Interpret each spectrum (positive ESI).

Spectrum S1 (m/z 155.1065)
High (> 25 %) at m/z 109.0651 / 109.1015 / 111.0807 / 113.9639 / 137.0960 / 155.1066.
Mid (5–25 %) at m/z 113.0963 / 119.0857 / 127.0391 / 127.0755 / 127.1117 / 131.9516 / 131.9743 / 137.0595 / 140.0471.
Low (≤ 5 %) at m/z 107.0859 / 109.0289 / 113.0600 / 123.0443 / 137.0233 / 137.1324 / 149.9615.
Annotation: Small ions: 137.0960 C9H13O+, 127.1117 C8H15O+, 127.0755 C7H11O2+, 113.0963 C7H13O+, 113.0600 C6H9O2+, 111.0807 C7H11O+, 109.1015 C8H13+, 109.0651 C7H9O+, 107.0859 C8H11+. Formula: undetermined. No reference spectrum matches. Elutes at 0.8 min.

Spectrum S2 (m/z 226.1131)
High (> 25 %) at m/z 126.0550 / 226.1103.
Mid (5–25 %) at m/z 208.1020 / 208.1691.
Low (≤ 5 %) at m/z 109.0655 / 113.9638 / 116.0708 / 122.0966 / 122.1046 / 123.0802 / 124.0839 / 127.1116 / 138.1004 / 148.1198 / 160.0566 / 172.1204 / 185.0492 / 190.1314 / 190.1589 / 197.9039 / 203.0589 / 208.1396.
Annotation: Formula: undetermined. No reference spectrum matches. Elutes at 0.7 min.

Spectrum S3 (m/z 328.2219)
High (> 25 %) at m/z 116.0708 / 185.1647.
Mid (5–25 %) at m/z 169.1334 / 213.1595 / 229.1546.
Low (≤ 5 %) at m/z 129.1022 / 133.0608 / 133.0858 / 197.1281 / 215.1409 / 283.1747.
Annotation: Small ions: 169.1334 C9H17N2O+, 116.0708 C5H10NO2+. Formula: undetermined. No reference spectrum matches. Elutes at 0.8 min.

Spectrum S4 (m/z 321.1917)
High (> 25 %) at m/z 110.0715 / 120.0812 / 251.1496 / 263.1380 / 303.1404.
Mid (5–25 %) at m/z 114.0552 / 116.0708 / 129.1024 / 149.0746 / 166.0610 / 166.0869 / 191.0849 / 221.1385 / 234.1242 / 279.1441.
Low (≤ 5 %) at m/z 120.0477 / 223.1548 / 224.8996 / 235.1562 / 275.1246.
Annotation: Small ions: 166.0869 C9H12NO2+, 129.1024 C6H13N2O+, 120.0812 C8H10N+, 116.0708 C5H10NO2+, 114.0552 C5H8NO2+. Formula: undetermined. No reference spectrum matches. Elutes at 0.7 min.

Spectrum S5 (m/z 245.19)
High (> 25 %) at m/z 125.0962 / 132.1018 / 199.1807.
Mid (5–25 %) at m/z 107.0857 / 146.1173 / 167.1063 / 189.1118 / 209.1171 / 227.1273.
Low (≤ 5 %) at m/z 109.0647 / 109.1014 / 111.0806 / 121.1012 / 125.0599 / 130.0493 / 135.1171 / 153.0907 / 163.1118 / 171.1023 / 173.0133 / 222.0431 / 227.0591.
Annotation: Small ions: 125.0962 C8H13O+, 107.0857 C8H11+. Formula: undetermined. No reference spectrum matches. Elutes at 1.0 min.

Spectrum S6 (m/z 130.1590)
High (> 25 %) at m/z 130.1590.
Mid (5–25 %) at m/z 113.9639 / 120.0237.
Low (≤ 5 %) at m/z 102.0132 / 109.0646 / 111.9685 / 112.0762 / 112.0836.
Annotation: Formula: undetermined. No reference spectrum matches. Elutes at 0.7 min.

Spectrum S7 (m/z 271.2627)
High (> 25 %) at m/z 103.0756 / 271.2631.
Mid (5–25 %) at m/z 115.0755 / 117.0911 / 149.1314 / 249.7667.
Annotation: Small ions: 117.0911 C6H13O2+, 115.0755 C6H11O2+, 103.0756 C5H11O2+. Formula: undetermined. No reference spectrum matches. Elutes at 0.0 min.

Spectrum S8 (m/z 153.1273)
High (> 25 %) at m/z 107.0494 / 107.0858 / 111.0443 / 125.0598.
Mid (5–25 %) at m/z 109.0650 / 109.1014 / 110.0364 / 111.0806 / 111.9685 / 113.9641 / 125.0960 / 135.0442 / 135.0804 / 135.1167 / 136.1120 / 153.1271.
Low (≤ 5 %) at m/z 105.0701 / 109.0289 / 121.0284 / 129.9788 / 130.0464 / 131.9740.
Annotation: Small ions: 135.1167 C10H15+, 125.0960 C8H13O+, 111.0806 C7H11O+, 109.1014 C8H13+, 109.0650 C7H9O+, 107.0858 C8H11+. Formula: undetermined. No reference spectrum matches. Elutes at 0.5 min.

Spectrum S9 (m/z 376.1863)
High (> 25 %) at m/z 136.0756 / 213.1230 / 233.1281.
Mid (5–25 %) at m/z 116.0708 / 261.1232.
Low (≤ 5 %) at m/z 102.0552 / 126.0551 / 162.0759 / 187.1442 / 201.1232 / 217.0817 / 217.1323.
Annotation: Small ions: 136.0756 C8H10NO+, 116.0708 C5H10NO2+. Formula: undetermined. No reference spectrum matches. Elutes at 0.6 min.

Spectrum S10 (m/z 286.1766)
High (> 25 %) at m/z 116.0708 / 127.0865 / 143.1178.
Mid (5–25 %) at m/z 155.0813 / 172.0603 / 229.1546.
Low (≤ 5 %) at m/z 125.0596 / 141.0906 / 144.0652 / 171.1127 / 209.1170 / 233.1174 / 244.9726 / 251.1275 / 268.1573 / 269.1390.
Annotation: Small ions: 155.0813 C7H11N2O2+, 143.1178 C7H15N2O+, 127.0865 C6H11N2O+, 116.0708 C5H10NO2+. Formula: undetermined. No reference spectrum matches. Elutes at 0.8 min.

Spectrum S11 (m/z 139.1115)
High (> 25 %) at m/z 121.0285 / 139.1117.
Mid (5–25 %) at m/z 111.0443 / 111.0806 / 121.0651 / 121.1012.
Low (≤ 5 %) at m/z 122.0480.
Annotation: Small ions: 111.0806 C7H11O+. Formula: undetermined. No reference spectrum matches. Elutes at 0.5 min.

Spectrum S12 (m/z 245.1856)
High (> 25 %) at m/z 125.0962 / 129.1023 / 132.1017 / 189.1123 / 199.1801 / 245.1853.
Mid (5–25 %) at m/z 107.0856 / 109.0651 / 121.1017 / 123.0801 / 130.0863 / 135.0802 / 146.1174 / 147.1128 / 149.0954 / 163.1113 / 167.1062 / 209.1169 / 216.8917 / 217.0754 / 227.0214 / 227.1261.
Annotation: Small ions: 147.1128 C6H15N2O2+, 146.1174 C7H16NO2+, 132.1017 C6H14NO2+, 130.0863 C6H12NO2+, 129.1023 C6H13N2O+, 125.0962 C8H13O+. Formula: undetermined. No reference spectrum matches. Elutes at 0.8 min.

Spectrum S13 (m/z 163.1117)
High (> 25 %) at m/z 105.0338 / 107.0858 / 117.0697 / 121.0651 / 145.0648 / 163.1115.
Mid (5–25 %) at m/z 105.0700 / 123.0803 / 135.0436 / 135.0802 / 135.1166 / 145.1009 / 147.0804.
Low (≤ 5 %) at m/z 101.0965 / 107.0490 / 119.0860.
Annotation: Small ions: 145.1009 C11H13+, 135.1166 C10H15+, 135.0802 C9H11O+, 123.0803 C8H11O+, 121.0651 C8H9O+, 117.0697 C9H9+, 107.0858 C8H11+, 107.0490 C7H7O+, 105.0700 C8H9+. Formula: undetermined. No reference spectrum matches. Elutes at 0.4 min.

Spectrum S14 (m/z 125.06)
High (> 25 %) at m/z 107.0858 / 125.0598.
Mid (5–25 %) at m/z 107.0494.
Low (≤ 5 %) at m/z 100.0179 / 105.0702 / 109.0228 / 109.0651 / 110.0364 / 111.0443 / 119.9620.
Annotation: Small ions: 111.0443 C6H7O2+, 109.0651 C7H9O+, 107.0494 C7H7O+. Formula: undetermined. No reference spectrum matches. Elutes at 0.7 min.

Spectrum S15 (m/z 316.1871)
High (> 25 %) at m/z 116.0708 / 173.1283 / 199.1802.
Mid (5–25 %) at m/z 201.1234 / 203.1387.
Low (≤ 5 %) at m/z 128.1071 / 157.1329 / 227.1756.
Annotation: Small ions: 173.1283 C8H17N2O2+, 116.0708 C5H10NO2+. Formula: undetermined. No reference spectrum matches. Elutes at 0.7 min.

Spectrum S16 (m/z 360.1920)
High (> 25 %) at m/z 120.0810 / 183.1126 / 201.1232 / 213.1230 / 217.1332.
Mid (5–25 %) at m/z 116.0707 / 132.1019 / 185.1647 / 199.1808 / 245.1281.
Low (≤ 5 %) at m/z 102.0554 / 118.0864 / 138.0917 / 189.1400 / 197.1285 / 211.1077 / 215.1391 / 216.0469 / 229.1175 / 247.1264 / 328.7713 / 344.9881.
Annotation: Small ions: 132.1019 C6H14NO2+, 120.0810 C8H10N+, 116.0707 C5H10NO2+. Formula: undetermined. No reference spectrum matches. Elutes at 0.8 min.

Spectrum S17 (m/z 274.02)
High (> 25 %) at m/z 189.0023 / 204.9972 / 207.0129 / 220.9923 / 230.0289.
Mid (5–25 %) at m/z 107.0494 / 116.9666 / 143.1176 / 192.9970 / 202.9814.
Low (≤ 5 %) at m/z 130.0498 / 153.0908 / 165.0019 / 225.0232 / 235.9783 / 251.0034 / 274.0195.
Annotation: Formula: undetermined. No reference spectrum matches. Elutes at 0.8 min.

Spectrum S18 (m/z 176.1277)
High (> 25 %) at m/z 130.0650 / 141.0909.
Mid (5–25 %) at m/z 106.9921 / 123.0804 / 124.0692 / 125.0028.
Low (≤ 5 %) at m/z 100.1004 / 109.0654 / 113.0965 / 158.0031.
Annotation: Formula: undetermined. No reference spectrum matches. Elutes at 0.6 min.

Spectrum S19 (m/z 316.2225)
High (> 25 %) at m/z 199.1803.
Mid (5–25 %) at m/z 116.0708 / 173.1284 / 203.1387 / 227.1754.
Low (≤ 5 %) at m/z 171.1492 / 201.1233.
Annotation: Small ions: 173.1284 C8H17N2O2+, 116.0708 C5H10NO2+. Formula: undetermined. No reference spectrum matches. Elutes at 0.8 min.

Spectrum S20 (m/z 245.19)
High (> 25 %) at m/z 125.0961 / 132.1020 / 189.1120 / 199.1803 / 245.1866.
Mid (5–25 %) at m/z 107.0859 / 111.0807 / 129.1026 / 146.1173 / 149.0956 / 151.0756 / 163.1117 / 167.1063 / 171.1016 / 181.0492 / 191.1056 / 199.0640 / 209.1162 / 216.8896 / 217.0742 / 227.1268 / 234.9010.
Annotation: Small ions: 163.1117 C11H15O+, 125.0961 C8H13O+, 111.0807 C7H11O+, 107.0859 C8H11+. Formula: undetermined. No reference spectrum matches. Elutes at 0.6 min.

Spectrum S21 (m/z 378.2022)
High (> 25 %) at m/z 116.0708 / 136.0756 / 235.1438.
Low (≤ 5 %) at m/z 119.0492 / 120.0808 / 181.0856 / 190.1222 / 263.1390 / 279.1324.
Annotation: Small ions: 136.0756 C8H10NO+, 116.0708 C5H10NO2+. Formula: undetermined. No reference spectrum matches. Elutes at 0.7 min.

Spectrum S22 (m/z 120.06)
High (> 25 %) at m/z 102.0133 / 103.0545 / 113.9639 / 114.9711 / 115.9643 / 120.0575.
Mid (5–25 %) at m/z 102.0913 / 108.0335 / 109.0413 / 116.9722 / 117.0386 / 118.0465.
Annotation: Formula: undetermined. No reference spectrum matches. Elutes at 0.5 min.

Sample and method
Organisms in the study include: Homo sapiens, Felis catus
Mass spectrometer: qExactive
Method: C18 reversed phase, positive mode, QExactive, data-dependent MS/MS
Extract: 70% methanol swab extract
Project: Fermentation Festival Samples GNPS
Repository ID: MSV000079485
